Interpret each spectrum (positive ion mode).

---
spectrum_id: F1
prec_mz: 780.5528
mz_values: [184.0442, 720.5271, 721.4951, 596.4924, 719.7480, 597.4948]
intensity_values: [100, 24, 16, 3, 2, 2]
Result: Tentative composition C44H79NO8P+. Elutes at 17.5 min.

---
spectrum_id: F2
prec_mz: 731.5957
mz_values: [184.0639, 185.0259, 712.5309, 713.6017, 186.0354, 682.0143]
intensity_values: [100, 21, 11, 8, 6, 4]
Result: Tentatively the lipid SM 36:2;O2 (C41H81N2O6P, [M+H]+). What was isolated is the M+2 isotope of that ion. Elutes at 18.4 min.

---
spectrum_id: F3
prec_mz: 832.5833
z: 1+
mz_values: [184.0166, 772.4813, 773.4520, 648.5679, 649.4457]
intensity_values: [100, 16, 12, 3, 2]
assignment: ["C7H7NO3P+", null, null, null, null]
Result: C48H83NO8P+; most likely C48H82NO8P as [M+H]+. No structure assigned. This scan alone may not settle the call. Elutes at 17.9 min.

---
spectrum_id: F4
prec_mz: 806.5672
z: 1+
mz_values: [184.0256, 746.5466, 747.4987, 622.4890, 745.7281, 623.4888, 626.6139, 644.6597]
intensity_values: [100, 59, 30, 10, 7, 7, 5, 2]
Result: Tentative composition C46H81NO8P+. Elutes at 17.9 min.

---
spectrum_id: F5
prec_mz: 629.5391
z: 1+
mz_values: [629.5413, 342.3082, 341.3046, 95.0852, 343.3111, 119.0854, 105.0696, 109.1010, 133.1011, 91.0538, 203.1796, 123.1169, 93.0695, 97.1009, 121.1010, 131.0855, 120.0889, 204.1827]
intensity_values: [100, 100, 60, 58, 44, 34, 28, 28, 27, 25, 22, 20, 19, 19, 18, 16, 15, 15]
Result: Tentative composition C41H71O4+. Likely class: Glycerolipids. What was isolated is the M+2 isotope of that ion. Elutes at 16.9 min.

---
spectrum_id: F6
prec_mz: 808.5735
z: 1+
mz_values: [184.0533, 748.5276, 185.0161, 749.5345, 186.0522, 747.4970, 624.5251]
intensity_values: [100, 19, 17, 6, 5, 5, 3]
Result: Tentative composition C46H81NO8P+. What was isolated is the M+2 isotope of that ion. Elutes at 17.4 min.

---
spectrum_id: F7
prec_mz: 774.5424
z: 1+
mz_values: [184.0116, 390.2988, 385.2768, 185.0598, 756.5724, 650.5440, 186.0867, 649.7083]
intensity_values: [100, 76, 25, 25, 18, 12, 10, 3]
assignment: [null, "C24H40NO3+", "C28H35N+•", "C12H9O2+", null, null, null, null]
Result: Tentative composition C45H77NO7P+. This scan alone may not settle the call. Elutes at 19.7 min.

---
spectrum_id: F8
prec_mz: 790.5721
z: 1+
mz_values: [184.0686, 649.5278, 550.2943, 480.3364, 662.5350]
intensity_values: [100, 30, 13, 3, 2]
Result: Tentative composition C46H81NO7P+. Much of the strong signal is not assigned to this ion. Elutes at 19.0 min.

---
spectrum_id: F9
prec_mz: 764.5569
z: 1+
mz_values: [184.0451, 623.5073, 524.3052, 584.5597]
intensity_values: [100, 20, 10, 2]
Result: Tentative composition C44H79NO7P+. Elutes at 18.2 min.

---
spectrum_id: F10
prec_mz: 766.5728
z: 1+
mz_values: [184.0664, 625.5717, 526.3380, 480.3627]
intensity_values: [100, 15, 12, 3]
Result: Tentative composition C44H81NO7P+. This scan alone may not settle the call. Elutes at 19.4 min.

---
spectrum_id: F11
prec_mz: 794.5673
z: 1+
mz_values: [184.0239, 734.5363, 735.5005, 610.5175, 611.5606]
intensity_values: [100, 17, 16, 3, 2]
assignment: ["C7H6NO5+", null, null, null, null]
Result: Tentative composition C45H81NO8P+. Elutes at 17.9 min.

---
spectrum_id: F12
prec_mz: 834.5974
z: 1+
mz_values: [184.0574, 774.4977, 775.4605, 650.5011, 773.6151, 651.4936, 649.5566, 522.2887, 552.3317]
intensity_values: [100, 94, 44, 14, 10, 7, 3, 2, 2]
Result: Tentative composition C48H85NO8P+. Much of the strong signal is not assigned to this ion. Elutes at 19.5 min.

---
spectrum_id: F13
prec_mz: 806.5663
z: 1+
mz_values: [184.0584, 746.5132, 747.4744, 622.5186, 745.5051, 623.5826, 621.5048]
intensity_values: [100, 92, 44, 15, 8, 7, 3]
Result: Tentative composition C46H81NO8P+. This scan alone may not settle the call. Elutes at 17.5 min.

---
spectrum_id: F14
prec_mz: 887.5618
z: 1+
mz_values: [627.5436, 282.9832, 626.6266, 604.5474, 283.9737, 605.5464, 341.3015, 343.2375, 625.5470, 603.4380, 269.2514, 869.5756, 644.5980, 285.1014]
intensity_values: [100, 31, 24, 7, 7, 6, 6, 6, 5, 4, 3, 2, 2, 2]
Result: Tentative composition C47H84O13P+. Elutes at 17.0 min.

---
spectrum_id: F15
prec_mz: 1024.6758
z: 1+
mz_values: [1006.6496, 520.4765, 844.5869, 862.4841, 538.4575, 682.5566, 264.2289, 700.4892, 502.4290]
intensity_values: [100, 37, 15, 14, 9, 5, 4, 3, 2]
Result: Ion formula C52H98NO18+; adduct and structure open. This scan alone may not settle the call. Elutes at 17.6 min.

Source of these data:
Sample origin: Homo sapiens
Study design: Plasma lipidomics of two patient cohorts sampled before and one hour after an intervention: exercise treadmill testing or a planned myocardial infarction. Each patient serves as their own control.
This injection: material: plasma; method: LC-MS positive mode, Orbitrap Velos, CSH column; extract: modified Folch chloroform/methanol
Project: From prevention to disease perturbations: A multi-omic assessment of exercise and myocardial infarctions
